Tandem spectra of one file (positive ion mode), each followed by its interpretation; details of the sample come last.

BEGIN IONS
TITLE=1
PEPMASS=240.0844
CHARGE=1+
59.0496 55 C3H7O+
73.0285 44 C3H5O2+
81.0702 13
86.0601 50 C4H8NO+
87.0442 800 C4H7O2+
88.0475 40
89.0598 15
95.0855 13
105.0335 97 C7H5O+
109.1013 10
152.0320 14
158.0814 294 C7H12NO3+ loss of C2H3NaO2
159.0844 26
163.0758 88
172.0970 999 C8H14NO3+ loss of CHNaO2
173.1005 108
180.0631 40
240.0842 165 C9H15NNaO5+ (precursor)
END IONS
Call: C9H15NNaO5+; most likely C9H15NO5 as [M+Na]+. No structure assigned. Another ion of the same compound would help confirm this. (p = 0.76). Retention time: 218 s.

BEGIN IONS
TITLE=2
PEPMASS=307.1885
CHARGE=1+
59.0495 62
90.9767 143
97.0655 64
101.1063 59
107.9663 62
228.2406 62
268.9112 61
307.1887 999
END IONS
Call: Ion formula probably C18H27O4+. This scan alone may not settle the call. Retention time: 227 s.

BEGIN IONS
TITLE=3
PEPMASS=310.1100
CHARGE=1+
55.0544 32 C4H7+
59.0495 104 C3H7O+
67.0548 25 C5H7+
71.0494 50 C4H7O+
81.0696 30 C6H9+
83.0493 266 C5H7O+
85.0649 39 C5H9O+
87.0441 54 C4H7O2+
99.0438 37 C5H7O2+
101.0603 35 C5H9O2+
108.0443 54 C6H6NO+
110.9367 26
127.0752 44
141.0918 36
145.1018 29
146.9960 30
156.0114 155
156.0769 133
167.1027 30
173.1189 29
238.0863 345 C15H12NO2+ loss of C3H4O2
274.0923 32
282.0759 429 C16H12NO4+ loss of C2H4
283.0778 62
305.3119 27
310.1069 999 C18H16NO4+ (precursor)
END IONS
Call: Ion formula probably C18H16NO4+. (p = 0.57). Retention time: 219 s.
Candidates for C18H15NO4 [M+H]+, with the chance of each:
ethyl 4-(1,3-dioxo-4H-isoquinolin-2-yl)benzoate, CCOC(=O)c1ccc(N2C(=O)Cc3ccccc3C2=O)cc1 7%
ethyl 4-[(2-oxochromen-4-yl)amino]benzoate, CCOC(=O)c1ccc(Nc2cc(=O)oc3ccccc23)cc1 3%
not listed 90%

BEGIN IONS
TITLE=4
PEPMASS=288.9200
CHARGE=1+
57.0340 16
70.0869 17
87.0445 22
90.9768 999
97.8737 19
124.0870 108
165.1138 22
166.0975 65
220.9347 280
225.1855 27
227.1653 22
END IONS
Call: Reads as inorganic or metal-containing ion. (p = 0.80). Retention time: 223 s.

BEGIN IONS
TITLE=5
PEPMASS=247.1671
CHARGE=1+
73.0286 12
73.0872 11
87.0442 164
101.0599 109
124.0870 999 C6H10N3+
125.0905 64
125.9740 10
148.0869 23
165.1130 19
172.0970 115
186.1121 63
247.1672 47 C12H19N6+ (precursor)
END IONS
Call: Ion formula probably C12H19N6+. Another ion of the same compound would help confirm this. (p = 0.73). Retention time: 232 s.

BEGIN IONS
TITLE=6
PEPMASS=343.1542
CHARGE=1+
67.0548 17
69.0704 13
80.9482 70
81.0698 39
83.0860 16
87.0445 12
89.0598 21
90.9769 25
95.0162 24
95.0858 16
105.0337 769 C7H5O+
106.0371 23
109.1018 15
133.0860 15
163.0756 999 C10H11O2+
164.0787 109
213.1725 14
301.0753 14
END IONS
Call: [M+H]+ of C20H22O5; best candidate, uncertain: Di(propylene glycol) dibenzoate, CC(COCC(C)OC(=O)c1ccccc1)OC(=O)c1ccccc1. Likely class: Benzene and substituted derivatives. (p = 0.60). Retention time: 219 s.
Candidates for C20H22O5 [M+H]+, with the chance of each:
Di(propylene glycol) dibenzoate, CC(COCC(C)OC(=O)c1ccccc1)OC(=O)c1ccccc1 60%
2-(2-benzoyloxypropoxy)propyl benzoate, CC(COC(=O)c1ccccc1)OCC(C)OC(=O)c1ccccc1 11%
3-(3-benzoyloxypropoxy)propyl benzoate, O=C(OCCCOCCCOC(=O)c1ccccc1)c1ccccc1 10%
2-(1-benzoyloxypropan-2-yloxy)propyl benzoate, CC(COC(=O)c1ccccc1)OC(C)COC(=O)c1ccccc1 9%
not listed 10%

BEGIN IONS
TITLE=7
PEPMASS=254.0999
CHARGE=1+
69.0702 11
81.0700 27
83.0857 12
86.0601 34
87.0442 652 C4H7O2+
88.0474 27
95.0856 24
101.0599 101 C5H9O2+
135.1166 11
172.0970 999 C8H14NO3+ loss of C2H3NaO2
173.1006 98
186.1127 128 C9H16NO3+ loss of CHNaO2
187.1156 13
194.0793 64 C8H13NNaO3+ loss of C2H4O2
195.1381 27
254.0996 163 C10H17NNaO5+ (precursor)
END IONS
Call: [M+Na]+ of C10H17NO5; best candidate, uncertain: 2-[acetyl(2-acetyloxyethyl)amino]ethyl acetate, CC(=O)OCCN(CCOC(C)=O)C(C)=O. Likely class: Carboxylic acids and derivatives. (p = 0.65). Retention time: 218 s.
Candidates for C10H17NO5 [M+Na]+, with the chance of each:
2-[acetyl(2-acetyloxyethyl)amino]ethyl acetate, CC(=O)OCCN(CCOC(C)=O)C(C)=O 65%
not listed 35%

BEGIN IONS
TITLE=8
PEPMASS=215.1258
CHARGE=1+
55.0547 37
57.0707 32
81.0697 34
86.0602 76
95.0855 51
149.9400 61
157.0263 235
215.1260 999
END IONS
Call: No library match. No formula scored well. By mass alone: 95.0855 C7H11+, 57.0707 C4H9+. Retention time: 229 s.

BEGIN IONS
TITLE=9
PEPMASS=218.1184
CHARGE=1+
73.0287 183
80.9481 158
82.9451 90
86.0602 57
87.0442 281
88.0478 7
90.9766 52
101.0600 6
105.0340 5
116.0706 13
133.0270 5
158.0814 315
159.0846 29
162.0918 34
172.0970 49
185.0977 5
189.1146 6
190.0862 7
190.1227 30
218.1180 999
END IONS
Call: Ion formula probably C13H16NO2+. This spectrum alone may not be enough to confirm it. Retention time: 225 s.

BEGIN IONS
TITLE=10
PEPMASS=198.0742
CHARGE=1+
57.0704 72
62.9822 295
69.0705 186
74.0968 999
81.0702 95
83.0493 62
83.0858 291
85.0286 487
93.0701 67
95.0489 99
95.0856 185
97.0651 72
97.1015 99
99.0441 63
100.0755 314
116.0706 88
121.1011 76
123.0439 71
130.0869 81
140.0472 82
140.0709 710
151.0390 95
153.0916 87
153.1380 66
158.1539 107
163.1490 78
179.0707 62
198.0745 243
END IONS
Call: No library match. No formula scored well. By mass alone: 116.0706 C5H10NO2+, 95.0856 C7H11+, 85.0286 C4H5O2+, 74.0968 C4H12N+, 69.0705 C5H9+, 57.0704 C4H9+. Retention time: 223 s.

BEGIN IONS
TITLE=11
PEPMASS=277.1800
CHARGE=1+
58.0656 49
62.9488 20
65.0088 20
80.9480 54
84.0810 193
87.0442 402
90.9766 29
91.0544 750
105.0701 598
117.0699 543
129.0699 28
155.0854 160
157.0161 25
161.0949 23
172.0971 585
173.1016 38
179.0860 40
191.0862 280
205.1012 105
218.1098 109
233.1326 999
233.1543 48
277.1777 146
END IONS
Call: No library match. No formula scored well. By mass alone: 117.0699 C9H9+, 105.0701 C8H9+, 91.0544 C7H7+, 87.0442 C4H7O2+, 84.0810 C5H10N+. Commonly read as 91.0544 (benzyl or tropylium), 84.0810 (lysine or pipecolate immonium), though other structures fit. Retention time: 226 s.

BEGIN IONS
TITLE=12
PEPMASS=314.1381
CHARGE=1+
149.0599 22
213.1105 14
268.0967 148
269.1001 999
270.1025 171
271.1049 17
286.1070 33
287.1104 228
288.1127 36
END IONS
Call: Ion formula probably C18H20NO4+. Some main peaks are unassigned, so the spectrum may be mixed. Retention time: 214 s.

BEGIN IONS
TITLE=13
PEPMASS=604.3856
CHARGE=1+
80.9481 35
87.0444 286 C4H7O2+
121.0648 142 C8H9O+
128.9539 40
163.0760 51 C10H11O2+
177.1277 999 C12H17O+ from *Cc1cc(C)c(O)c(C(C)(C)C)c1
178.1310 81
207.1016 493 C12H15O3+
208.1056 37
219.1389 68 C14H19O2+ from *C(=O)CCc1cc(C)c(O)c(C(C)(C)C)c1
263.1646 366 C16H23O3+ from *CCOC(=O)CCc1cc(C)c(O)c(C(C)(C)C)c1
264.1669 60
354.0746 35
END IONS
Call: [M+NH4]+ of C34H50O8, probably Cc1cc(CCC(=O)OCCOCCOCCOC(=O)CCc2cc(C)c(O)c(C(C)(C)C)c2)cc(C(C)(C)C)c1O. Likely class: Benzene and substituted derivatives. (p = 0.85). Retention time: 220 s.
Candidates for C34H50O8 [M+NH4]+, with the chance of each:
Cc1cc(CCC(=O)OCCOCCOCCOC(=O)CCc2cc(C)c(O)c(C(C)(C)C)c2)cc(C(C)(C)C)c1O 85%
not listed 15%

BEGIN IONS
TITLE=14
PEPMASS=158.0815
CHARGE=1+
55.9349 56
57.0705 33
73.0288 999 C3H5O2+ loss of C4H7NO
74.0322 29
86.0602 296 C4H8NO+ loss of C3H4O2
87.0442 627 C4H7O2+ loss of C3H5NO
88.0474 24
88.9687 27
90.9767 213
97.0648 64 C6H9O+ loss of CH3NO2
100.0755 15
102.0914 115 C5H12NO+ loss of C2O2
107.9504 16
112.0759 63 C6H10NO+ loss of CH2O2
115.9642 14
125.0029 11
125.9615 16
128.9509 56
135.9452 30
146.9614 55
153.9560 28
158.0815 695 C7H12NO3+ (precursor)
END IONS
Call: Ion formula probably C7H12NO3+. (p = 0.81). Retention time: 230 s.

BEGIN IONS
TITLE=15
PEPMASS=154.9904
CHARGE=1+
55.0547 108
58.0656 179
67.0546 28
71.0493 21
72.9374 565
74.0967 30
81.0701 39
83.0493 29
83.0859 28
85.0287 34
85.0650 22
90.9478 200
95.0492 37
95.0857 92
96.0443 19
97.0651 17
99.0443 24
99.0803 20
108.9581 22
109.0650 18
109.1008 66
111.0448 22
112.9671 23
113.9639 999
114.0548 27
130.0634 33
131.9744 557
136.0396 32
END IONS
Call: Reads as inorganic or metal-containing ion. (p = 0.80). Retention time: 225 s.

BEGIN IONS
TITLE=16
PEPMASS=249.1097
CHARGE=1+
51.0610 31
58.0655 33
59.0498 58 C3H7O+
67.0016 35
69.0561 32
69.9925 36
79.0545 428 C6H7+
81.0701 999 C6H9+
83.0489 34
84.0446 124
87.0190 173
87.0443 58 C4H7O2+
99.0193 43
115.0758 150 C6H11O2+
124.0871 226
125.0900 172
127.0504 83
130.0248 82
158.0806 40
170.0564 188
249.1098 904 C12H18NaO4+ (precursor)
END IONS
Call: Ion formula probably C12H18NaO4+. (p = 0.69). Retention time: 217 s.
Candidates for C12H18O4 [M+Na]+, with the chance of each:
2,9-dioxabicyclo[8.2.2]tetradecane-3,8-dione, O=C1CCCCC(=O)OC2CCC(CC2)O1 5%
6-hex-5-ynoxy-6-oxohexanoic acid, C#CCCCCOC(=O)CCCCC(=O)O 5%
not listed 90%

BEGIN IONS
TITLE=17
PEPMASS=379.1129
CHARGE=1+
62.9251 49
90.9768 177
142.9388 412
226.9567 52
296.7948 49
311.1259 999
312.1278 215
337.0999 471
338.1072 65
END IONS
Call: Ion formula probably C20H20NaO6+. This scan alone may not settle the call. Some main peaks are unassigned, so the spectrum may be mixed. Retention time: 227 s.

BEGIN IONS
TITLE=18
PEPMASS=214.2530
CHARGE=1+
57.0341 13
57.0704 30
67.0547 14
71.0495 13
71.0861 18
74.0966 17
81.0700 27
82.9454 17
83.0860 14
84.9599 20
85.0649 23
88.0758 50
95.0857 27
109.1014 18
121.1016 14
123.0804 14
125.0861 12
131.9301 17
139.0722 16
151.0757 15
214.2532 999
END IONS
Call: C14H32N+; most likely C14H31N as [M+H]+. No structure assigned. Retention time: 220 s.

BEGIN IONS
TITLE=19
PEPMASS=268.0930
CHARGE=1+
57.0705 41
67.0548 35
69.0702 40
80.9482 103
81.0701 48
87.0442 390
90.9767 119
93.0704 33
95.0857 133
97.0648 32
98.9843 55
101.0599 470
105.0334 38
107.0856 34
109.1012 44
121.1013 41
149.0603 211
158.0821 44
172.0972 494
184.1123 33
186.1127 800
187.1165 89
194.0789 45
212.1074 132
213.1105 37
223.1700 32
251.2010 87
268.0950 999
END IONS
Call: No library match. No formula scored well. By mass alone: 121.1013 C9H13+, 109.1012 C8H13+, 95.0857 C7H11+, 87.0442 C4H7O2+, 81.0701 C6H9+, 69.0702 C5H9+, 57.0705 C4H9+. Retention time: 232 s.

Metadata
Species: Homo sapiens
MS platform: Q Exactive
Sample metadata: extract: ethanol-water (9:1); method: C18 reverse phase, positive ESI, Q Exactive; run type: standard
